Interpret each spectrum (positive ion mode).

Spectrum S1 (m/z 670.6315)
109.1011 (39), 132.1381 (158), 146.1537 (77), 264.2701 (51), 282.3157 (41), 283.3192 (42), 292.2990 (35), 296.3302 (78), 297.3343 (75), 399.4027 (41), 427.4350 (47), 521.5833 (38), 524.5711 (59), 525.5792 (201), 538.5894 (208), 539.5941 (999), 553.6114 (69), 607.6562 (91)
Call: Precursor loses C5H8O4 to 538.5894. Low-mass fragments fit 146.1537 C8H20NO+, 132.1381 C7H18NO+. No formula scored well. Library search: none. tR 4030 s.

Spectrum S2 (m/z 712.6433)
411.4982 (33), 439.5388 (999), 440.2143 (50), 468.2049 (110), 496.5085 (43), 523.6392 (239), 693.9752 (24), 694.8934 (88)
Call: Ion formula probably C43H86NO6+. Some main peaks are unassigned, so the spectrum may be mixed. tR 4060 s.

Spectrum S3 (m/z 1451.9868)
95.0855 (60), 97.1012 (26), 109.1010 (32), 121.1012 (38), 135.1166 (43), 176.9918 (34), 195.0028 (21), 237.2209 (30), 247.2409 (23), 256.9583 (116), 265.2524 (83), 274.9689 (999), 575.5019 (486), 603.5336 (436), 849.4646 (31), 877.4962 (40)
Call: Likely formula C79H146O17P2 ([M+Na]+, ion C79H146NaO17P2+). Likely class: Glycerophospholipids. tR 4036 s.
Peak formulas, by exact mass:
  95.0855 C7H11+
  135.1166 C10H15+
  256.9583 C3H8NaO8P2+
  265.2524 C18H33O+
  274.9689 C3H10NaO9P2+

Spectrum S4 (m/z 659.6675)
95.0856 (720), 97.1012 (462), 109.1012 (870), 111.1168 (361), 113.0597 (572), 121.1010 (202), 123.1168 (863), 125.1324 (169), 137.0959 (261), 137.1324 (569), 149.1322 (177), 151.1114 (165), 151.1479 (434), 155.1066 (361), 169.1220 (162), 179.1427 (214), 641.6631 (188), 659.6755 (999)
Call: Ranked ion formulas (unconfirmed): C45H87O2+ (100% of fragment height). Assuming C45H87O2+: peaks explained: 641.6631 C45H85O+, 179.1427 C12H19O+, 169.1220 C10H17O2+, 155.1066 C9H15O2+, 151.1479 C11H19+, 151.1114 C10H15O+, 149.1322 C11H17+, 137.1324 C10H17+, 137.0959 C9H13O+, 125.1324 C9H17+, 123.1168 C9H15+, 121.1010 C9H13+, 113.0597 C6H9O2+, 111.1168 C8H15+, 109.1012 C8H13+, 97.1012 C7H13+, 95.0856 C7H11+. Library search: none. tR 4079 s.

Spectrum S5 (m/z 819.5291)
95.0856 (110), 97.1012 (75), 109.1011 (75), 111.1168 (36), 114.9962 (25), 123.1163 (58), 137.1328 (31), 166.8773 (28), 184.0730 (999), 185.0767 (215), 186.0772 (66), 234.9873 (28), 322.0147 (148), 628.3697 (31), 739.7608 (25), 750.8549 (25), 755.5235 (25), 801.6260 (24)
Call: Low-mass fragments fit 123.1163 C9H15+, 109.1011 C8H13+, 97.1012 C7H13+, 95.0856 C7H11+. No formula scored well. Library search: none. tR 4026 s.

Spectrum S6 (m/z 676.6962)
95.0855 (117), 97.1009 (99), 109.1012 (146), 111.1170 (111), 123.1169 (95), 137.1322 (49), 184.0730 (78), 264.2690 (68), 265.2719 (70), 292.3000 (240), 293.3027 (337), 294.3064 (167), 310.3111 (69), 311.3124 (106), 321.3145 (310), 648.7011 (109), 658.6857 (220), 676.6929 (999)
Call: Precursor loses H2O to 658.6857, CO to 648.7011. Low-mass fragments fit 137.1322 C10H17+, 123.1169 C9H15+, 111.1170 C8H15+, 109.1012 C8H13+, 97.1009 C7H13+, 95.0855 C7H11+. No formula scored well. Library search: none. tR 4082 s.

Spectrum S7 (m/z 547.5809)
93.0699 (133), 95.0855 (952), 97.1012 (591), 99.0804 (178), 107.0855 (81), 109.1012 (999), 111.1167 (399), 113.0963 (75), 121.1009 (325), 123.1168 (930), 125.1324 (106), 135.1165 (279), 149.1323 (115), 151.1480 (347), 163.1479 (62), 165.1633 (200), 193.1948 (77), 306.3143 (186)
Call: Ion formula probably C38H75O+. tR 4057 s.
Peak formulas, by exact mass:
  93.0699 C7H9+
  95.0855 C7H11+
  97.1012 C7H13+
  99.0804 C6H11O+
  107.0855 C8H11+
  109.1012 C8H13+
  111.1167 C8H15+
  113.0963 C7H13O+
  121.1009 C9H13+
  123.1168 C9H15+
  125.1324 C9H17+
  135.1165 C10H15+
  149.1323 C11H17+
  151.1480 C11H19+
  163.1479 C12H19+
  165.1633 C12H21+
  193.1948 C14H25+

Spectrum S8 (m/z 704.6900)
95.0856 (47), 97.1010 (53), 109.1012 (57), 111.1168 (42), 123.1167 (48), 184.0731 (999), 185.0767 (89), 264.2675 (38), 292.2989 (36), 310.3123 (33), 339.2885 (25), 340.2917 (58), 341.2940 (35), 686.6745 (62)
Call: Low-mass fragments fit 109.1012 C8H13+, 97.1010 C7H13+. No formula scored well. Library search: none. tR 4038 s.

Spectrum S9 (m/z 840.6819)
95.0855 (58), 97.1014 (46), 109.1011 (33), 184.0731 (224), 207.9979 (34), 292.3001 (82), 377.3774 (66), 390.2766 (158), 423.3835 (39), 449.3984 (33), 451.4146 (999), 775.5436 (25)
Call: A weak lead: PE O-44:3, C49H94NO7P, [M+H]+. tR 4030 s.
Peak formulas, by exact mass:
  95.0855 C7H11+
  97.1014 C7H13+
  184.0731 C5H15NO4P+
  292.3001 C20H38N+
  377.3774 C26H49O+
  451.4146 C29H55O3+

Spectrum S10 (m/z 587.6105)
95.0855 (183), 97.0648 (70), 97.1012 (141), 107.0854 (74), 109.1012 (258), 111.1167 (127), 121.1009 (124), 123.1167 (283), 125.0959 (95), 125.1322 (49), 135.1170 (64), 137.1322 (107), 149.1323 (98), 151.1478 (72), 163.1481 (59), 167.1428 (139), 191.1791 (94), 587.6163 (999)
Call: Ranked ion formulas (unconfirmed): C41H79O+ (100% of fragment height). Assuming C41H79O+: main product ions: 191.1791 C14H23+, 167.1428 C11H19O+, 163.1481 C12H19+, 151.1478 C11H19+, 149.1323 C11H17+, 137.1322 C10H17+, 135.1170 C10H15+, 125.1322 C9H17+, 125.0959 C8H13O+, 123.1167 C9H15+, 121.1009 C9H13+, 111.1167 C8H15+, 109.1012 C8H13+, 107.0854 C8H11+, 97.1012 C7H13+, 97.0648 C6H9O+, 95.0855 C7H11+. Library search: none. tR 4024 s.

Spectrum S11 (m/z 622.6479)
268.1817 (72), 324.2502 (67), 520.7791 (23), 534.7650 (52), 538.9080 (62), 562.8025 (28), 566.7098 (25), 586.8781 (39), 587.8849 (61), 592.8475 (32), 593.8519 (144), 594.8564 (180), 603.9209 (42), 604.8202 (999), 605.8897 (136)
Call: Ion formula probably C41H84NO2+. A better scan would help confirm this. tR 4079 s.

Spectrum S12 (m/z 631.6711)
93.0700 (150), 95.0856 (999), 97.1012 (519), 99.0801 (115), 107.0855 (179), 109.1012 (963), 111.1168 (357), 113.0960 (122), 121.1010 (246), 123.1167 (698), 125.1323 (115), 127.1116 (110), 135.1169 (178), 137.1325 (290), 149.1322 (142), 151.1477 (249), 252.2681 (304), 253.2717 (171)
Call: Low-mass fragments fit 151.1477 C11H19+, 149.1322 C11H17+, 137.1325 C10H17+, 135.1169 C10H15+, 125.1323 C9H17+, 123.1167 C9H15+, 121.1010 C9H13+, 111.1168 C8H15+, 109.1012 C8H13+, 107.0855 C8H11+, 97.1012 C7H13+, 95.0856 C7H11+, 93.0700 C7H9+. Ranked ion formulas (unconfirmed): C44H87O+ (88% of fragment height). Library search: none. tR 4089 s.

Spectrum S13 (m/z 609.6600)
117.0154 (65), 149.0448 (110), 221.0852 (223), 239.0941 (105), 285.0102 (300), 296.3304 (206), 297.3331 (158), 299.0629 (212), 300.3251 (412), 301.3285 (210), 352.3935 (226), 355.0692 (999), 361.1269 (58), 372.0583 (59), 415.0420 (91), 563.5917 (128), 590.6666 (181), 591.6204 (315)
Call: Reads as inorganic or metal-containing ion. A better scan would help confirm this. tR 4070 s.

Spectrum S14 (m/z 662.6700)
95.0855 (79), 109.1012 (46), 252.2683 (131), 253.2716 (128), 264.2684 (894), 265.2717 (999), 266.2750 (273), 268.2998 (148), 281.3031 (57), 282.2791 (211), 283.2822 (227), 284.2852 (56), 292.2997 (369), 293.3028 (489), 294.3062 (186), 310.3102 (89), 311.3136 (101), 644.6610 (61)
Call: Ion formula probably C44H86NO2+. The selected precursor is its M+2 isotope peak. tR 4045 s.

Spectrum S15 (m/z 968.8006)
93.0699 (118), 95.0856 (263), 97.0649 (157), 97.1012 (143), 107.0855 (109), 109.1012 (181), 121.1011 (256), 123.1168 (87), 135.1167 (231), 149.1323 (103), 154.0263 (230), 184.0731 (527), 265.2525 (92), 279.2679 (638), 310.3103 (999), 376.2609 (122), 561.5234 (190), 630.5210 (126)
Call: Likely formula C57H110NO8P ([M+H]+, ion C57H111NO8P+). tR 4047 s.
Peak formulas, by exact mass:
  93.0699 C7H9+
  95.0856 C7H11+
  97.0649 C6H9O+
  97.1012 C7H13+
  107.0855 C8H11+
  109.1012 C8H13+
  121.1011 C9H13+
  123.1168 C9H15+
  135.1167 C10H15+
  149.1323 C11H17+
  154.0263 C3H9NO4P+
  184.0731 C5H15NO4P+
  265.2525 C18H33O+
  279.2679 C19H35O+
  310.3103 C20H40NO+
  561.5234 C37H69O3+
  630.5210 C36H73NO5P+
Chance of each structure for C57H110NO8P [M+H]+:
  CCCCCCCCC=CCCCCCCCC(=O)OC(COC=CCCCCCCCCCCCCCC)COP(=O)(O)OCCNC(=O)CCCCCCCCCCCCCCCCC (10%)
  something else (90%)

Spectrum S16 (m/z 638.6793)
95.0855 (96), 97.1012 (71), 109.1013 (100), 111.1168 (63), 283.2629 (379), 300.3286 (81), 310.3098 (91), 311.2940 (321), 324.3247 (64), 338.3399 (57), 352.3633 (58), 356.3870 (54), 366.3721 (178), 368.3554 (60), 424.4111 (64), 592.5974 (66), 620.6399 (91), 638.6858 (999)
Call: Low-mass fragments fit 111.1168 C8H15+, 109.1013 C8H13+, 97.1012 C7H13+, 95.0855 C7H11+. Ranked ion formulas (unconfirmed): C42H88NO2+ (63% of fragment height). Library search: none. tR 4031 s.

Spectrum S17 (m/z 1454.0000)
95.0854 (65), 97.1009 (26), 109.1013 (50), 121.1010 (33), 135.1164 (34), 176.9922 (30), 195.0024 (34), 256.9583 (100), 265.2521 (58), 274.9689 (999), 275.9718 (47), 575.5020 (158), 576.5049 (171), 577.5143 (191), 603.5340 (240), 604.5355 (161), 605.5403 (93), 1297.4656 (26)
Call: Ion formula probably C79H146NaO17P2+. The selected precursor is its M+2 isotope peak. tR 4053 s.

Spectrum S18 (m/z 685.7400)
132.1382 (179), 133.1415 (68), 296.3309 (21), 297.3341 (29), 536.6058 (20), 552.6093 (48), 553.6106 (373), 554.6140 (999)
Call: Reads as inorganic or metal-containing ion. A better scan would help confirm this. tR 4071 s.

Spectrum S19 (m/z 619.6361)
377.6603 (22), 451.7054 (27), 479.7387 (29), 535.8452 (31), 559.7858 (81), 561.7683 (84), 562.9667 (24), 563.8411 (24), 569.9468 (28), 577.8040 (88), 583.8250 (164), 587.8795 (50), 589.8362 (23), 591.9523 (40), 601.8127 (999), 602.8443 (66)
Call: The ion is C42H83O2+. A better scan would help confirm this. tR 4035 s.

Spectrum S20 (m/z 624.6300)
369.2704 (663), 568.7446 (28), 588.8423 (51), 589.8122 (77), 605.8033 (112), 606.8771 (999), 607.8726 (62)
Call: The ion is C40H82NO3+. A better scan would help confirm this. tR 4026 s.

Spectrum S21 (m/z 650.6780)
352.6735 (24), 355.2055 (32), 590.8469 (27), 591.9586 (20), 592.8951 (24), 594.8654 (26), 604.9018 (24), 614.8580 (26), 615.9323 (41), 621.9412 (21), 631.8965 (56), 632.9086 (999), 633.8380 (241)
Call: Reads as inorganic or metal-containing ion. A better scan would help confirm this. tR 4084 s.

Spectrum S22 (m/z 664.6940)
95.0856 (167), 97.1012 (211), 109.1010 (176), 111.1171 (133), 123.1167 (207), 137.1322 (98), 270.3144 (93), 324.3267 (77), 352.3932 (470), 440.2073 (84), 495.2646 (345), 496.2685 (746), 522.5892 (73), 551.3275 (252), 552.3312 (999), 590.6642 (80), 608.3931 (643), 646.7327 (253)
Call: Ion formula probably C44H90NO2+. A better scan would help confirm this. tR 4093 s.

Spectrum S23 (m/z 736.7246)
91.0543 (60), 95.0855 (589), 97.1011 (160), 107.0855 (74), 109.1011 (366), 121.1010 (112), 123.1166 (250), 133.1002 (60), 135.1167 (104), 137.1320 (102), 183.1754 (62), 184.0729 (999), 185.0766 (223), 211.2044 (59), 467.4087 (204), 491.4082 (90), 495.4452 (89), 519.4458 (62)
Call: Low-mass fragments fit 137.1320 C10H17+, 135.1167 C10H15+, 123.1166 C9H15+, 121.1010 C9H13+, 109.1011 C8H13+, 107.0855 C8H11+, 97.1011 C7H13+, 95.0855 C7H11+, 91.0543 C7H7+. No formula scored well. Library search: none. tR 4042 s.

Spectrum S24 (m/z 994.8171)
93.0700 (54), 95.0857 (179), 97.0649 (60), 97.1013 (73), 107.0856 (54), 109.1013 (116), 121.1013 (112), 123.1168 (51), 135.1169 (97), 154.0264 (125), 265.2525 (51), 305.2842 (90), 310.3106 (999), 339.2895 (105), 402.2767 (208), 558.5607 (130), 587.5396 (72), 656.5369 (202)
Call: Likely formula C59H112NO8P ([M+H]+, ion C59H113NO8P+). tR 4058 s.
Peak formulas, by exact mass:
  93.0700 C7H9+
  95.0857 C7H11+
  97.0649 C6H9O+
  97.1013 C7H13+
  107.0856 C8H11+
  109.1013 C8H13+
  121.1013 C9H13+
  123.1168 C9H15+
  135.1169 C10H15+
  154.0264 C3H9NO4P+
  265.2525 C18H33O+
  305.2842 C21H37O+
  310.3106 C20H40NO+
  339.2895 C21H39O3+
  558.5607 C38H72NO+
  587.5396 C39H71O3+
  656.5369 C38H75NO5P+
Chance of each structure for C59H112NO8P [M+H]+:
  CCCCCCC=CCCCCCCCCCC(=O)OC(COC=CCCCCCCC=CCCCCCCCC)COP(=O)(O)OCCNC(=O)CCCCCCCCCCCCCCCCC (30%)
  something else (70%)

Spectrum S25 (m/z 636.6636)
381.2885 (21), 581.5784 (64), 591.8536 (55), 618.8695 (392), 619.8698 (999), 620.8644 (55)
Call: The ion is C42H86NO2+. A better scan would help confirm this. tR 4039 s.

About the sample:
Sample origin: Homo sapiens
Instrument: LTQ Orbitrap Velos
This injection: material: primary human airway epithelial cells; method: lipidomics LC-MS/MS positive mode, HSS T3 column, LTQ Orbitrap Velos; treatment: mock infection; time: 48 h
Project: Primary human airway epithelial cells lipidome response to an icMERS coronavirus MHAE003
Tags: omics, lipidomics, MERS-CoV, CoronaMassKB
